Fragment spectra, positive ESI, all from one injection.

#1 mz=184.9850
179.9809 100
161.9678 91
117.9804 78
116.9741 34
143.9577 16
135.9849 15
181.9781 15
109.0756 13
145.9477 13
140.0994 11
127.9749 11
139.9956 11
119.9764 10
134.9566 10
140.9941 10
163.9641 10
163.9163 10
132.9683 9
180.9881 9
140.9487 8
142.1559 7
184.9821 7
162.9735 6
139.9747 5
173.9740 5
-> Likely inorganic or metal-containing ion. Estimated probability 0.80. RT 12.9 min.

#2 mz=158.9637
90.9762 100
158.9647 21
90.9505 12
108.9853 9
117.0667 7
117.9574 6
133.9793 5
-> Likely salt cluster ion: C2H2O4Na3+. Estimated probability 0.97. RT 13.3 min.

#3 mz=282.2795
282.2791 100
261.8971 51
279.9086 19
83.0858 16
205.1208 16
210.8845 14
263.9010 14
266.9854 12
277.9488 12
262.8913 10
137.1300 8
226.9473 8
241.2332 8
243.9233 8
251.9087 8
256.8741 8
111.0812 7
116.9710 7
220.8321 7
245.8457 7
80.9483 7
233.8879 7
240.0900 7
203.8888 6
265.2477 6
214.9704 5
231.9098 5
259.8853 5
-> Best ion formula, uncertain: C18H36NO+. May be an in-source fragment. Much of the strong signal is not assigned to this ion. RT 13.0 min.

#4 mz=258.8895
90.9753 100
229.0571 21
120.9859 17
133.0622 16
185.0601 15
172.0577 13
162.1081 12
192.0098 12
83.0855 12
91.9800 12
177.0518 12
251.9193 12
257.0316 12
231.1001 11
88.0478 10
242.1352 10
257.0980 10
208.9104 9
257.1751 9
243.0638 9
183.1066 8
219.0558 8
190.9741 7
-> Likely inorganic or metal-containing ion. This scan alone may not settle the call. Estimated probability 0.78. RT 13.7 min.

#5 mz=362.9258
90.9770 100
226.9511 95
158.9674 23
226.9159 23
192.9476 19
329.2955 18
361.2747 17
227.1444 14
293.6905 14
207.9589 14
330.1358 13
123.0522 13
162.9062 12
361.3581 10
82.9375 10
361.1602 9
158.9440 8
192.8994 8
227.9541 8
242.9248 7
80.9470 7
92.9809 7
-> Likely inorganic or metal-containing ion. This scan alone may not settle the call. Estimated probability 0.78. RT 13.6 min.

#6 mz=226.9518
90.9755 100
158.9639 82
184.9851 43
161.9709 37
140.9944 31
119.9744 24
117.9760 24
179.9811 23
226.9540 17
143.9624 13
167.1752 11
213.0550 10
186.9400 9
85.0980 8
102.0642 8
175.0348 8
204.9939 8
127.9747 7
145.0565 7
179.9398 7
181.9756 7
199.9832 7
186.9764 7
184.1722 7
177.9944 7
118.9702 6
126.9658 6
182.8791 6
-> Likely inorganic or metal-containing ion. Estimated probability 0.80. RT 13.5 min.

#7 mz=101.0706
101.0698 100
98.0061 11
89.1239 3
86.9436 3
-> Best ion formula, uncertain: C4H9N2O+. RT 13.0 min.

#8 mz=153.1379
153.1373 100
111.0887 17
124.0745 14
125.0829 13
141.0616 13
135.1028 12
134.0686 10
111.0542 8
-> Best ion formula, uncertain: C9H17N2+. This scan alone may not settle the call. RT 12.9 min.

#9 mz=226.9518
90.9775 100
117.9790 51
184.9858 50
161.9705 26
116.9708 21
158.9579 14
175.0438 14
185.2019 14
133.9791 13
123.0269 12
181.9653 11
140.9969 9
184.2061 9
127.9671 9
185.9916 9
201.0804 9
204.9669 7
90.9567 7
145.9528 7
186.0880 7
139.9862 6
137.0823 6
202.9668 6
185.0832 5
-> Likely inorganic or metal-containing ion. This scan alone may not settle the call. Estimated probability 0.78. RT 13.0 min.

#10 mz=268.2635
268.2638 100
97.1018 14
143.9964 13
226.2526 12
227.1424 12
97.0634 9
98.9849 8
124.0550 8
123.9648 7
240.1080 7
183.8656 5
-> Best ion formula, uncertain: C17H34NO+. RT 13.1 min.

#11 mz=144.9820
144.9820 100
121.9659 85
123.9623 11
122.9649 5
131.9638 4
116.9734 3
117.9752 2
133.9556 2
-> Likely inorganic or metal-containing ion. Estimated probability 0.80. RT 13.4 min.

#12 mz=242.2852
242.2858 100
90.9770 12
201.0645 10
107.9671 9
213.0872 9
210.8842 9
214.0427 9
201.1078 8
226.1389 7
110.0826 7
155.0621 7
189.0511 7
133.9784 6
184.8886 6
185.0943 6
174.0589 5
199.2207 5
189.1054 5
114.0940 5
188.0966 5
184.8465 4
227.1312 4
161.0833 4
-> Best ion formula, uncertain: C16H36N+. This scan alone may not settle the call. RT 13.4 min.

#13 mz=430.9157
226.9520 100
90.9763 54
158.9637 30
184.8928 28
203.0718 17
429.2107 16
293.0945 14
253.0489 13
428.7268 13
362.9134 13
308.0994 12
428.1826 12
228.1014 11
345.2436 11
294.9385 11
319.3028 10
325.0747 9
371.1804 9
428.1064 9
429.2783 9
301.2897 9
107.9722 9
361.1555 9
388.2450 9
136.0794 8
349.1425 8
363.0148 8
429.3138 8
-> Likely inorganic or metal-containing ion. This scan alone may not settle the call. Estimated probability 0.77. RT 13.7 min.

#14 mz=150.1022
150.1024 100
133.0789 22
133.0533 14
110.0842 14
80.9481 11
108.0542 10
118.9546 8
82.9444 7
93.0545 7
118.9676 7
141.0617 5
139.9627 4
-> Composition C8H12N3+; not identified further. This scan alone may not settle the call. RT 13.0 min.

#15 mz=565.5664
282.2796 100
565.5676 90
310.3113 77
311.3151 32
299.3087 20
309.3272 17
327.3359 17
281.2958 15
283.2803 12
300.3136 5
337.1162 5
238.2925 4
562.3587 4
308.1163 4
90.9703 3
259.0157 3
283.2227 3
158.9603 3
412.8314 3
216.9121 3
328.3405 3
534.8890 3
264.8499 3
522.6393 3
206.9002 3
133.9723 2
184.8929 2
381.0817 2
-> [M+H]+ of C36H72N2O2; probably N-[2-(hexadecanoylamino)ethyl]octadecanamide, CCCCCCCCCCCCCCCCCC(=O)NCCNC(=O)CCCCCCCCCCCCCCC or a near isomer. Estimated probability 0.71. RT 13.1 min.
Peaks: 281.2958 C18H37N2+; 282.2796 C18H36NO+; 309.3272 C20H41N2+; 310.3113 C20H40NO+; 327.3359 C20H43N2O+; 565.5676 precursor
Structure candidates for C36H72N2O2 [M+H]+, most likely first: N-[2-(hexadecanoylamino)ethyl]octadecanamide, CCCCCCCCCCCCCCCCCC(=O)NCCNC(=O)CCCCCCCCCCCCCCC (71%); not listed (29%)

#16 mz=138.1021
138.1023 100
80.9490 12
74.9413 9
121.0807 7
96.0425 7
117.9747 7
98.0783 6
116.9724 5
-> Best ion formula, uncertain: C7H12N3+. This scan alone may not settle the call. RT 13.2 min.

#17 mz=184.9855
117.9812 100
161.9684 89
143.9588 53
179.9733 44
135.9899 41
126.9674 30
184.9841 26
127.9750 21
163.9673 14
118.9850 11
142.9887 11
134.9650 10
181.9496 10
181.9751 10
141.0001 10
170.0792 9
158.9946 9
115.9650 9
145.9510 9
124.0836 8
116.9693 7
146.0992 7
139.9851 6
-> Likely inorganic or metal-containing ion. Estimated probability 0.80. RT 13.5 min.

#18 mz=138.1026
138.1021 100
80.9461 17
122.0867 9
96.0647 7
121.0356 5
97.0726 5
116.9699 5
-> Best ion formula, uncertain: C7H12N3+. This scan alone may not settle the call. RT 13.8 min.

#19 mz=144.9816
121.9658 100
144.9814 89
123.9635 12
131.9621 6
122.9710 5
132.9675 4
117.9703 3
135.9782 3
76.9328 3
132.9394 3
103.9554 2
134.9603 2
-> Likely inorganic or metal-containing ion. Estimated probability 0.80. RT 12.8 min.

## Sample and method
Organism: Citrus sinensis
Instrument: maXis 4G
Preparation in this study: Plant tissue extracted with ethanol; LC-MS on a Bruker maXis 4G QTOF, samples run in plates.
Material: Budwood
Hlb disease rating: 0.5
Strain: Parson Brown
Health: Unclassified
Genotype: rootstock: Sour Orange
Title: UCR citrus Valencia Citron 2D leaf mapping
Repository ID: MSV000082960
